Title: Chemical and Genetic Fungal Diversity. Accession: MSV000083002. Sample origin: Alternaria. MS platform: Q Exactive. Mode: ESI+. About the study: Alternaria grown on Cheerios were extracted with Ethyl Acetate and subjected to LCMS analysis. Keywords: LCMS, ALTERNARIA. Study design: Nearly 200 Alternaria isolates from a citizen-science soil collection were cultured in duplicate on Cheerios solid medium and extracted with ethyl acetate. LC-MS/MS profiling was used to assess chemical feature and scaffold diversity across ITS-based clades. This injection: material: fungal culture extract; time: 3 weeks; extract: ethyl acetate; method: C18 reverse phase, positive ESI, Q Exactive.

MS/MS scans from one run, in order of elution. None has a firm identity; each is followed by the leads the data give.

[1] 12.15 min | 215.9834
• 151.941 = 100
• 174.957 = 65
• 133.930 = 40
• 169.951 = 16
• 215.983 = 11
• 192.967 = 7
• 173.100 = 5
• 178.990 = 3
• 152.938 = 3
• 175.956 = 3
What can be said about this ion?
Likely inorganic or metal-containing ion. (p = 0.80)

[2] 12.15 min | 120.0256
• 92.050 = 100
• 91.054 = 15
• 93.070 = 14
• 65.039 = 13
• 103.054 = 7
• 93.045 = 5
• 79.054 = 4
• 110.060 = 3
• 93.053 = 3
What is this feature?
No confident formula. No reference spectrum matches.

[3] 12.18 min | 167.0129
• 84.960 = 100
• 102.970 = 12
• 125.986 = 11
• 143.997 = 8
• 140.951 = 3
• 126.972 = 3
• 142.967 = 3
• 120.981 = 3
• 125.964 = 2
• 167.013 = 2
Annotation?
Likely inorganic or metal-containing ion. (p = 0.80)

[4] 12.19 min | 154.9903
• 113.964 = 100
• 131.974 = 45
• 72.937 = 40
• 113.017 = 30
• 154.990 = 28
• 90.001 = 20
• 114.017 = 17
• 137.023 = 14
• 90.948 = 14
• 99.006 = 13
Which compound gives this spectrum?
Probably not a sample metabolite as such: iron adduct ion, FeC4H7N2O+. (p = 0.91)

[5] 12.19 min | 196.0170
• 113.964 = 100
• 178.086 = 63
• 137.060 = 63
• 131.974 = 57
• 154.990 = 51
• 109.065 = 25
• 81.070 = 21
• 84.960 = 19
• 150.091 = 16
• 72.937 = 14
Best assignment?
Likely inorganic or metal-containing ion. A better scan would help confirm this. (p = 0.78)

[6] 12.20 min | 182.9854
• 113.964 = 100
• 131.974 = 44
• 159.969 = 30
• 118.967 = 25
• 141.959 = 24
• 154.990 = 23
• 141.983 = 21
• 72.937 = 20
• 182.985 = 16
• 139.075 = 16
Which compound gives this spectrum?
Likely inorganic or metal-containing ion. (p = 0.80)

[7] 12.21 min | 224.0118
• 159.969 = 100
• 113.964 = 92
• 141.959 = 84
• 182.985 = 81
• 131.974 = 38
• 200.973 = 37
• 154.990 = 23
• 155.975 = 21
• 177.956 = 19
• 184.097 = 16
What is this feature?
Likely inorganic or metal-containing ion. (p = 0.80)

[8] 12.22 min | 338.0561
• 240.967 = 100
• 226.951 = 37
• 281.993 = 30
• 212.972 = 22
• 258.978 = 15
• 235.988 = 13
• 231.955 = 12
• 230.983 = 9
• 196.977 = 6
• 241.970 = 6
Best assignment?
Likely inorganic or metal-containing ion. (p = 0.80)

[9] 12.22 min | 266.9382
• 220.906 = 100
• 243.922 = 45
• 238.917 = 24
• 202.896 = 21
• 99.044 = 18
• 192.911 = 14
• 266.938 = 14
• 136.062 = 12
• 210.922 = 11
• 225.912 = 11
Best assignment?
Likely inorganic or metal-containing ion. (p = 0.80)

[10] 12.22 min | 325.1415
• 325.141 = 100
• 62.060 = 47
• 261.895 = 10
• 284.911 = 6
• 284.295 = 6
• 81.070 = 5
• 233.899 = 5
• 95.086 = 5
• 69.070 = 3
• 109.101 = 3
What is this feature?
Ion formula C18H22NaO4+; adduct and structure open. Another ion of the same compound would help confirm this.

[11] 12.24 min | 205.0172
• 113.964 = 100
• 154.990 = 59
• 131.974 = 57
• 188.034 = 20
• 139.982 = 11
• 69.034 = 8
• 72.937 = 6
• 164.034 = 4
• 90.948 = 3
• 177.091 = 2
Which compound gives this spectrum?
Probably not a sample metabolite as such: iron adduct ion, FeC7H9N4+. (p = 0.73)

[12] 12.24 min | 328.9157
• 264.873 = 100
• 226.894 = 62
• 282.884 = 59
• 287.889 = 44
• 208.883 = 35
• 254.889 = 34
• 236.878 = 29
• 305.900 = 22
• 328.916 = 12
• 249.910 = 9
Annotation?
Likely inorganic or metal-containing ion. (p = 0.80)

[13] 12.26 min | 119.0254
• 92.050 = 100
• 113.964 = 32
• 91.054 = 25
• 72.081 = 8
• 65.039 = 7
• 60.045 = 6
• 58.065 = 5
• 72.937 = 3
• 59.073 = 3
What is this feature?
No confident formula. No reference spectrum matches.

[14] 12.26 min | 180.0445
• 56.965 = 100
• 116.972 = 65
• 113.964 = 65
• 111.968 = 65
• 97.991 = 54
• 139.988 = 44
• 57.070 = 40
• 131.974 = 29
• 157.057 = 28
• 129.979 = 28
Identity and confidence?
No confident formula. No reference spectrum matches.

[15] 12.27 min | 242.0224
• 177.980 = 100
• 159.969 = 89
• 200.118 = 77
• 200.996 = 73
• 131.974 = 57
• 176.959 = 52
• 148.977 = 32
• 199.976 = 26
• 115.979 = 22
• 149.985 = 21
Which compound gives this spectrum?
Likely inorganic or metal-containing ion. (p = 0.80)

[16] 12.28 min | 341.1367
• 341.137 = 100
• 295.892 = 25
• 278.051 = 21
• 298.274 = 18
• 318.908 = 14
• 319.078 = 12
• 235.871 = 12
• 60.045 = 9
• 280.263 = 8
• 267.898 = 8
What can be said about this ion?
Tentative composition C18H22NaO5+. Another ion of the same compound would help confirm this.

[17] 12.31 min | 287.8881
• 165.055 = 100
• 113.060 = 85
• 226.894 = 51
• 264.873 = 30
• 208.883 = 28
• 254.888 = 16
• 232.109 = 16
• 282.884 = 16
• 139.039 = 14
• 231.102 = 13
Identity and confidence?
Likely inorganic or metal-containing ion. A better scan would help confirm this. (p = 0.78)

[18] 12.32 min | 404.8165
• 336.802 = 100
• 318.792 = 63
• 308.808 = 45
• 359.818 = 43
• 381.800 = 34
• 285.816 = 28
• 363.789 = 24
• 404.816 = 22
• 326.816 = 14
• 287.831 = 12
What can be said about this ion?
Likely inorganic or metal-containing ion. (p = 0.80)

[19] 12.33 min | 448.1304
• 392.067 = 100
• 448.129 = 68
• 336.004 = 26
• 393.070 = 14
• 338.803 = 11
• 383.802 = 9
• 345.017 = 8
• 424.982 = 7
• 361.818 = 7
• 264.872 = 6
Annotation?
Likely metal adduct ion. (p = 0.50)

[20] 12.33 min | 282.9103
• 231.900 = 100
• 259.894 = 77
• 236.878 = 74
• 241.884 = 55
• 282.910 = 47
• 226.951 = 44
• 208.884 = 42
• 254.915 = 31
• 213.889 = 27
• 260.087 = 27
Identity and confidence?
Likely inorganic or metal-containing ion. (p = 0.80)

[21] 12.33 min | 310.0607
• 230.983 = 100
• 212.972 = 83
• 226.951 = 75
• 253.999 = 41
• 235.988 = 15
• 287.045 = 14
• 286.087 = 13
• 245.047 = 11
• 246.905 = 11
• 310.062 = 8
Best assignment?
Likely inorganic or metal-containing ion. (p = 0.80)

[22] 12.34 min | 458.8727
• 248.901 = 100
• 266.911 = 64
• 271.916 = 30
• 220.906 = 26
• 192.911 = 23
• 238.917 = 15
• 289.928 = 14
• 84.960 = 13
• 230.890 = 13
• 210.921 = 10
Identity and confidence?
Likely inorganic or metal-containing ion. (p = 0.80)

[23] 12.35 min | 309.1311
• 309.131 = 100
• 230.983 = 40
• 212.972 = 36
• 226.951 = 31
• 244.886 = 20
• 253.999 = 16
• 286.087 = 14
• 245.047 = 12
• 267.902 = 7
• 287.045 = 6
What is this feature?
Ion formula C14H22NaO6+; adduct and structure open. Another ion of the same compound would help confirm this. Some main peaks are unassigned, so the spectrum may be mixed.

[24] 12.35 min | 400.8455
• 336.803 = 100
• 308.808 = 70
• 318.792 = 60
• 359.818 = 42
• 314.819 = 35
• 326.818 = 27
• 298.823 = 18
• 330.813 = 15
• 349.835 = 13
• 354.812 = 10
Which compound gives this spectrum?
Likely inorganic or metal-containing ion. (p = 0.80)

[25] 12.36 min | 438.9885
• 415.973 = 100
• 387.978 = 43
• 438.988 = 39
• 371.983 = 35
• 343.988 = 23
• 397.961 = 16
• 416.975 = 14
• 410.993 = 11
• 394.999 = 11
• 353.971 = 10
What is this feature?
Likely inorganic or metal-containing ion. (p = 0.80)

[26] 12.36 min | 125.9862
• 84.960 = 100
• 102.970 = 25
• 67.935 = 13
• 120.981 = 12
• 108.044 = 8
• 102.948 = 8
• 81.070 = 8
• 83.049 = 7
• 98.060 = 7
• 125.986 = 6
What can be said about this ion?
Probably not a sample metabolite as such: calcium adduct ion, CaC3H4NO2+. (p = 0.65)

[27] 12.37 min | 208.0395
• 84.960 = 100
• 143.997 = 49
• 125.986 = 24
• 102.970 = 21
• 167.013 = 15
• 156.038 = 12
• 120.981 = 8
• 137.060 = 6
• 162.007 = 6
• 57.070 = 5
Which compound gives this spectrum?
Probably not a sample metabolite as such: calcium adduct ion, CaC7H10N3O2+. (p = 0.63)

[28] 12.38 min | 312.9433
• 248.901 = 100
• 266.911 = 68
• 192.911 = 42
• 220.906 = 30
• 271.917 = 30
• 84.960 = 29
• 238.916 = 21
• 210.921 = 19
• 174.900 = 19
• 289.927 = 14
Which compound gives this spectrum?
Likely inorganic or metal-containing ion. (p = 0.80)

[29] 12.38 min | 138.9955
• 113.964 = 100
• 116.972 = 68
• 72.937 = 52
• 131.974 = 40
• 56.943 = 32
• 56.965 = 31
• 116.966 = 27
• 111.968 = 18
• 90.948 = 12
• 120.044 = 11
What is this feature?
Likely inorganic or metal-containing ion. (p = 0.80)

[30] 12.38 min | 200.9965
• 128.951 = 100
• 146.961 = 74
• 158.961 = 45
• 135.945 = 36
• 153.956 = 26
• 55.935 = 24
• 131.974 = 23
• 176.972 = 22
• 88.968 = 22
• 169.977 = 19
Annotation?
Likely inorganic or metal-containing ion. (p = 0.80)
